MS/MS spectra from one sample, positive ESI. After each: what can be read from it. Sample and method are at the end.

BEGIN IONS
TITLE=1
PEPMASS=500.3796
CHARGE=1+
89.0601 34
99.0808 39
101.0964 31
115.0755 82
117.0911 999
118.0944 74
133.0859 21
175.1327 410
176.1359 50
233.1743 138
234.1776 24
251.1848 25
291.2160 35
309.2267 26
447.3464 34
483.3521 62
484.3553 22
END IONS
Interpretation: [M+NH4]+ of C24H50O9, probably PPG (8), CC(O)COC(C)COC(C)COC(C)COC(C)COC(C)COC(C)COC(C)CO. Likely class: Organooxygen compounds. Estimated probability 0.77. tR 3.9 min.
Ranked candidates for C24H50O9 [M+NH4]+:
  PPG (8), CC(O)COC(C)COC(C)COC(C)COC(C)COC(C)COC(C)COC(C)CO (0.77)
  OCCCOCCCOCCCOCCCOCCCOCCCOCCCOCCCO (0.05)
  CC(O)COC(C)COC(C)COC(C)COCC(C)OCC(C)OCC(C)OCC(C)O (0.04)
  not listed (0.14)

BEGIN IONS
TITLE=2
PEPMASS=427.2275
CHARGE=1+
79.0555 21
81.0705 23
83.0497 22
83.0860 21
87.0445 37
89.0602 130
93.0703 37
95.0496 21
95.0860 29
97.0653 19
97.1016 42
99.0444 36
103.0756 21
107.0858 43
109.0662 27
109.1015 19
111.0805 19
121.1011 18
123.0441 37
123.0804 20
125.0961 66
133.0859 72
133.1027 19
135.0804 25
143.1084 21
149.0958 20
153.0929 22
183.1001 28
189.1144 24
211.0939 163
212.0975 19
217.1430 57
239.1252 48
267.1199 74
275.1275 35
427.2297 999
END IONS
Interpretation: Best ion formula, uncertain: C20H36NaO8+. tR 3.8 min.

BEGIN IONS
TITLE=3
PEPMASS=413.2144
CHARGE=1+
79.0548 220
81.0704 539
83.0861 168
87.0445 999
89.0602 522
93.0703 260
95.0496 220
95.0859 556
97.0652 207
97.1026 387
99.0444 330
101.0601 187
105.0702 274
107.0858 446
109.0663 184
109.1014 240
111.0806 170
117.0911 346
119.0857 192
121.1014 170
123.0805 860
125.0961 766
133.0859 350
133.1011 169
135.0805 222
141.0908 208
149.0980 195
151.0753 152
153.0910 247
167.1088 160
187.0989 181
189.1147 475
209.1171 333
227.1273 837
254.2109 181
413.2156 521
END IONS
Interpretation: Candidate ion formulas, none certain: C19H34NaO8+, score 0.12. Low-mass fragments fit 123.0805 C8H11O+, 95.0859 C7H11+, 87.0445 C4H7O2+. tR 3.8 min.

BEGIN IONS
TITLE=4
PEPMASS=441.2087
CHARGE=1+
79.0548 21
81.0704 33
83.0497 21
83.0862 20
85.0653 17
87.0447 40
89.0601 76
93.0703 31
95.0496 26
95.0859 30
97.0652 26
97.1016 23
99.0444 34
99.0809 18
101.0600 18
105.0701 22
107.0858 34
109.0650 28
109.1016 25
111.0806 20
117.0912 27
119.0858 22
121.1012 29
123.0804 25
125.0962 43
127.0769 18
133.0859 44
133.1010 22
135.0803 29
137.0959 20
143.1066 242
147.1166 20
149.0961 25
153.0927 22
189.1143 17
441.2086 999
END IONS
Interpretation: Best ion formula, uncertain: C20H34NaO9+. tR 3.8 min.

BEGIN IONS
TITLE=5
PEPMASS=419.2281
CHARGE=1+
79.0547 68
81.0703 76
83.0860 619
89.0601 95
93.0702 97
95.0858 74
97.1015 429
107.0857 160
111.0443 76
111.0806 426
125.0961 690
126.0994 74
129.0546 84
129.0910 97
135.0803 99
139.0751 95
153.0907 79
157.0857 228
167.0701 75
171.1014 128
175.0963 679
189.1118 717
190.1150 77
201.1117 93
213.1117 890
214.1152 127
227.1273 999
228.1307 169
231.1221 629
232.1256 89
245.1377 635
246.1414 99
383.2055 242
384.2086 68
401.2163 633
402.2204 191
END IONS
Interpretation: Best ion formula, uncertain: C20H35O9+. tR 3.8 min.

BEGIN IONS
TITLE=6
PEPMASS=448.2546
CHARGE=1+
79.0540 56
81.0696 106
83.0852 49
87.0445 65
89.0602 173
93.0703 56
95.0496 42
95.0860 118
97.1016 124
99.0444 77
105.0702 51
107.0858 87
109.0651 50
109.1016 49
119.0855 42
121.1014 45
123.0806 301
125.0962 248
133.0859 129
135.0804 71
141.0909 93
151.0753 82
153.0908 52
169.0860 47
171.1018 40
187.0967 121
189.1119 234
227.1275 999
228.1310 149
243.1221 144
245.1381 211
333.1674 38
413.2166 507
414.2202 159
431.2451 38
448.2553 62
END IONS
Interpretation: Best ion formula, uncertain: C21H38NO9+. tR 3.8 min.

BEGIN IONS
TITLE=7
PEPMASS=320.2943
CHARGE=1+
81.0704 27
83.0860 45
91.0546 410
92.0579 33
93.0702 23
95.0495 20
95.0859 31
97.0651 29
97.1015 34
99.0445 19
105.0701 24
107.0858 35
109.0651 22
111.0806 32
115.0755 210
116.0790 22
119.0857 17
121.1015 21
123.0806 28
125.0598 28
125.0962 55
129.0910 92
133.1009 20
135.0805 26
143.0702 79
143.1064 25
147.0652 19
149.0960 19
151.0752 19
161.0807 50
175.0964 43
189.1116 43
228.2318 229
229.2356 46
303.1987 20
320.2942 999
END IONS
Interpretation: Ion C21H38NO+, likely [M]+ of C21H38NO; structure open. Likely class: Benzene and substituted derivatives. Estimated probability 0.87. tR 3.9 min.
Ranked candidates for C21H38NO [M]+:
  benzyl-(12-hydroxydodecyl)-dimethylazanium, C[N+](C)(CCCCCCCCCCCCO)Cc1ccccc1 (0.30)
  benzyl-(2-hydroxydodecyl)-dimethylazanium, CCCCCCCCCCC(O)C[N+](C)(C)Cc1ccccc1 (0.11)
  not listed (0.59)

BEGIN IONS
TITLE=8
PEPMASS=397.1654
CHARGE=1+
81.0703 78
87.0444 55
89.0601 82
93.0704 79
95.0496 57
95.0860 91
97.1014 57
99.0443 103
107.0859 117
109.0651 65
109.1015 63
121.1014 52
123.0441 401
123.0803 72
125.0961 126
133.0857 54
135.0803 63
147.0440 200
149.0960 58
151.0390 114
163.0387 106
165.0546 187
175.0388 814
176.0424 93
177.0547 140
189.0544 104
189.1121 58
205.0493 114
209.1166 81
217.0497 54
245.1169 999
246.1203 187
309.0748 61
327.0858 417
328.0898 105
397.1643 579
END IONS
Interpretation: Best ion formula, uncertain: C23H25O6+. Estimated probability 0.68. tR 3.9 min.

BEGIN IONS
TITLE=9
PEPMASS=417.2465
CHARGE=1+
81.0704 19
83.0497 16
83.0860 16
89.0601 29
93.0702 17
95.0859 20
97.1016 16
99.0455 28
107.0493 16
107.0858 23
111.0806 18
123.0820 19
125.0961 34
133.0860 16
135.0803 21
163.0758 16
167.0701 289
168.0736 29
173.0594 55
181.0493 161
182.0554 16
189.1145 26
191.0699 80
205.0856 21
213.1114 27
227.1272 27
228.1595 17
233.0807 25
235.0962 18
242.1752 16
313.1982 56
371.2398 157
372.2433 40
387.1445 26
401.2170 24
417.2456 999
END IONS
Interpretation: Best ion formula, uncertain: C19H38NaO8+. Another ion of the same compound would help confirm this. Estimated probability 0.52. tR 3.9 min.

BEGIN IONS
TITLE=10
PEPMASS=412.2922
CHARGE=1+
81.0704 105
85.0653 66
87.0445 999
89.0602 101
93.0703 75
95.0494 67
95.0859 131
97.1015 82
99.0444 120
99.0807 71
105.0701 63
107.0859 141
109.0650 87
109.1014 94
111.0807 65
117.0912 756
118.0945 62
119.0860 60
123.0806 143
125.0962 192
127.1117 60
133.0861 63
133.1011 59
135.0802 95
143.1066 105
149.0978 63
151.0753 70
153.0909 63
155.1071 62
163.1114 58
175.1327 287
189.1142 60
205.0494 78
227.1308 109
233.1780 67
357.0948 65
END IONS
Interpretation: Best ion formula, uncertain: C19H42NO8+. A better scan would help confirm this. Estimated probability 0.61. tR 3.9 min.

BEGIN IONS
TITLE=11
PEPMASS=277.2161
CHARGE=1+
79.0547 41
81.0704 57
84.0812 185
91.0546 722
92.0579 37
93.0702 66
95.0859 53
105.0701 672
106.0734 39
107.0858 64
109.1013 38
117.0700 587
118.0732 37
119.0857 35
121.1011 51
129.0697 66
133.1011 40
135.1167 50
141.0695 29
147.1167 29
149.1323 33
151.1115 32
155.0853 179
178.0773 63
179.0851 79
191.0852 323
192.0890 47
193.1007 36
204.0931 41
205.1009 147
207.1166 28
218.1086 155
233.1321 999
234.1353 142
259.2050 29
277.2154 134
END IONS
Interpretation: Low-mass fragments fit 117.0700 C9H9+, 105.0701 C8H9+, 91.0546 C7H7+. tR 3.8 min.

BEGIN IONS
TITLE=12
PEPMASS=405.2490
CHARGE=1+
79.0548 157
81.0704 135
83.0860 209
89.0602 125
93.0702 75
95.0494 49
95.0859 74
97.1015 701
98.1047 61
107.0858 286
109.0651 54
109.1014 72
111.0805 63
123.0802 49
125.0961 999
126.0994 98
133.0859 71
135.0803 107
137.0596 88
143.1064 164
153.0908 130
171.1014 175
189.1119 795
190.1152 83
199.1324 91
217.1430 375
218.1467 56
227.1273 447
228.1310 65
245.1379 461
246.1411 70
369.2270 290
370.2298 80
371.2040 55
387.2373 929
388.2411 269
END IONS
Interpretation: Best ion formula, uncertain: C20H37O8+. tR 3.9 min.

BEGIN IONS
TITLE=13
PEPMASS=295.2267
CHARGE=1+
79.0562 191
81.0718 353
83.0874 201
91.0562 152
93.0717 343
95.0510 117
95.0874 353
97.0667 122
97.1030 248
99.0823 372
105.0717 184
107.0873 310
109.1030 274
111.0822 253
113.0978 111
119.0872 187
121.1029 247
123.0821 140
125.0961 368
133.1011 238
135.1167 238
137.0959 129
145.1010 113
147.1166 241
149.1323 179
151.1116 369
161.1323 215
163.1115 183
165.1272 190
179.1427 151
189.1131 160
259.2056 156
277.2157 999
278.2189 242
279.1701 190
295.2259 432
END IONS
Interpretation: Ion formula C18H31O3+; adduct and structure open. A better scan would help confirm this. Much of the strong signal is not assigned to this ion. tR 3.8 min.

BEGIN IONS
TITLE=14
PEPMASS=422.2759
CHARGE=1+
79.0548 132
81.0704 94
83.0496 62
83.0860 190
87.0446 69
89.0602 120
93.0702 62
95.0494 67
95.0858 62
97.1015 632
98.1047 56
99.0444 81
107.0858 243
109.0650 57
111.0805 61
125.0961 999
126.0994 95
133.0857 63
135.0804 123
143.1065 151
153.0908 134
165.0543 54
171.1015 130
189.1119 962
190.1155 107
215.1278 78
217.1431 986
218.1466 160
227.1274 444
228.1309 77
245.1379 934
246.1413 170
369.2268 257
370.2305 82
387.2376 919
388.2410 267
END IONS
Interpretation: Fragment formulas: 387.2376 C20H35O7+, 245.1379 C12H21O5+, 217.1431 C11H21O4+, 189.1119 C9H17O4+, 125.0961 C8H13O+, 97.1015 C7H13+. Best ion formula, uncertain: C20H40NO8+. tR 3.8 min.

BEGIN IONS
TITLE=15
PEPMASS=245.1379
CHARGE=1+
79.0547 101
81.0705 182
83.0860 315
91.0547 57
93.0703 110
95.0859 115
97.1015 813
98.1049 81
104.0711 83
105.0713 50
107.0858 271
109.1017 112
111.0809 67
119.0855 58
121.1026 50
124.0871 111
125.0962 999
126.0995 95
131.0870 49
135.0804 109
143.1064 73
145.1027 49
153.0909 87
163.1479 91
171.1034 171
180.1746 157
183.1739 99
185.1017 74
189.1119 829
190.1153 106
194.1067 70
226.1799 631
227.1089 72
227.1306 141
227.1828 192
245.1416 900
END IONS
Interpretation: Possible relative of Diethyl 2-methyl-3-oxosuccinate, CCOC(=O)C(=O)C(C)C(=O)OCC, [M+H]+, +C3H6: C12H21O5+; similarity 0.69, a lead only. Candidate ion formulas, none certain: C12H21O5+, score 0.84. The first would be C12H20O5 as [M+H]+. If C12H21O5+: main product ions: 189.1119 C9H17O4+, 125.0962 C8H13O+, 97.1015 C7H13+. Neutral losses: C6H10O5 to 83.0860. tR 3.8 min.

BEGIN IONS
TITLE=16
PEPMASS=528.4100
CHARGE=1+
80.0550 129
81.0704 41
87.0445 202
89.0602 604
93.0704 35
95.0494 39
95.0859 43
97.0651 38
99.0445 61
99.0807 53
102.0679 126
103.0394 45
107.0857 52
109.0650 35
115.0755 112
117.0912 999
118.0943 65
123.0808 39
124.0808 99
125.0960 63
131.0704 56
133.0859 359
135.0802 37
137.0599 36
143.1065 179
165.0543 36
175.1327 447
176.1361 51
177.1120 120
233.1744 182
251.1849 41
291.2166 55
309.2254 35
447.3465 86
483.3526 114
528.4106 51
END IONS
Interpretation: Ion C26H58NO9+, likely [M+NH4]+ of C26H54O9; structure open. A better scan would help confirm this. Estimated probability 0.89. tR 3.9 min.

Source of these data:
Source given for the study: environmental samples
MS platform: Q Exactive
Material: surface swab
Setting: roommates apartment
Extract: 50% ethanol swab
Study: MS Human Habitat Group 4
Keywords: Room, floor, furniture, environment
MassIVE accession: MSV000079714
